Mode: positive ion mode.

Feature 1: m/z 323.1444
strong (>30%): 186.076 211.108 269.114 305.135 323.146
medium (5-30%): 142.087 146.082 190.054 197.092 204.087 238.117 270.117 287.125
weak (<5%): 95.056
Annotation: By mass alone: 146.082 C6H12NO3+, 142.087 C7H12NO2+. Observed at 13.4 min.

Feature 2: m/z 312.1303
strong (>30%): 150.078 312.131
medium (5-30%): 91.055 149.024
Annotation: By mass alone: 91.055 C7H7+. Observed at 13.7 min.

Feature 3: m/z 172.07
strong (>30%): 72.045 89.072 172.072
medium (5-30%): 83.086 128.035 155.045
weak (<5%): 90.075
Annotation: By mass alone: 155.045 C6H7N2O3+, 89.072 C3H9N2O+, 72.045 C3H6NO+. Observed at 13.5 min.

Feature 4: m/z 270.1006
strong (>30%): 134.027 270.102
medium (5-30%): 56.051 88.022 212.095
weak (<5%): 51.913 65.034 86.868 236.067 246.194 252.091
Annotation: Unassigned. Observed at 13.9 min.

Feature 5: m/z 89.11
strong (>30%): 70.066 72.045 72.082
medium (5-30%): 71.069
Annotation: By mass alone: 72.082 C4H10N+. Observed at 14.8 min.

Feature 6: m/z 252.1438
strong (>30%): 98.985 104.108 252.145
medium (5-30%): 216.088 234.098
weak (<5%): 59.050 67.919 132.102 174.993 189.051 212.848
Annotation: By mass alone: 132.102 C6H14NO2+, 104.108 C5H14NO+, 59.050 C3H7O+. Observed at 13.4 min.

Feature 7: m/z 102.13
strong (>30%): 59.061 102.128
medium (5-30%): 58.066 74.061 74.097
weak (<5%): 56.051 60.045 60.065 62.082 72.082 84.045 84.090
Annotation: By mass alone: 74.097 C4H12N+, 58.066 C3H8N+. Observed at 13.8 min.

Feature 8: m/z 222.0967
strong (>30%): 176.092 222.098
medium (5-30%): 158.082 186.076
weak (<5%): 55.946 74.061 90.873 98.976 103.040 116.987 128.070 158.013 212.856
Annotation: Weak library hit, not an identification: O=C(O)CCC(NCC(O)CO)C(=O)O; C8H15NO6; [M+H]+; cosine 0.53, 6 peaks. By mass alone: 158.082 C7H12NO3+, 103.040 C4H7O3+. Observed at 15.0 min.

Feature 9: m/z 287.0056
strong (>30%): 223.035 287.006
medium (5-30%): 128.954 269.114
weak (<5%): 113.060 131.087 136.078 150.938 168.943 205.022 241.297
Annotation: Unknown. Observed at 14.3 min.

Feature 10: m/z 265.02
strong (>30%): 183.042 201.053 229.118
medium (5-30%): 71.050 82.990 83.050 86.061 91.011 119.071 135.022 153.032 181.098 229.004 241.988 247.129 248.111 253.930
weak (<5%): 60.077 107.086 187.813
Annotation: Unknown. Observed at 14.2 min.

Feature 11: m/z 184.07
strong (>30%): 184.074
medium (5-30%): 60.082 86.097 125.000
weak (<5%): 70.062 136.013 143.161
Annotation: By mass alone: 60.082 C3H10N+. Observed at 15.0 min.

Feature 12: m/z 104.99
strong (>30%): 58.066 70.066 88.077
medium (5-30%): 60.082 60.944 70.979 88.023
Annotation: Unassigned. Observed at 14.4 min.

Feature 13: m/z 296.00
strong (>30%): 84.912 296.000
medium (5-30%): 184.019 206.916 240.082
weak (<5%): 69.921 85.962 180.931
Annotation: Reads as inorganic or metal-containing ion. Observed at 14.8 min.

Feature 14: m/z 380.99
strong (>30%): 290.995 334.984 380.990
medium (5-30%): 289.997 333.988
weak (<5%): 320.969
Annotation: Not annotated. Observed at 15.0 min.

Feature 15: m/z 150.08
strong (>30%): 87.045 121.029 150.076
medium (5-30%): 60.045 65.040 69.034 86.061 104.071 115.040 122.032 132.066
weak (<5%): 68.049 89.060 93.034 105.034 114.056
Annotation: No confident match or formula. Observed at 13.4 min.

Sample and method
Organism: Bradyrhizobium
Mass spectrometer: Q Exactive
Preparation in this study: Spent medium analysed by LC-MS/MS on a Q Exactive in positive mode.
Material: spent medium
Treatment: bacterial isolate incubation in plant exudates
Method: Q Exactive, positive mode, LC-MS/MS
Strain: URHA0013
Dataset: Avena isolates exudates uptake
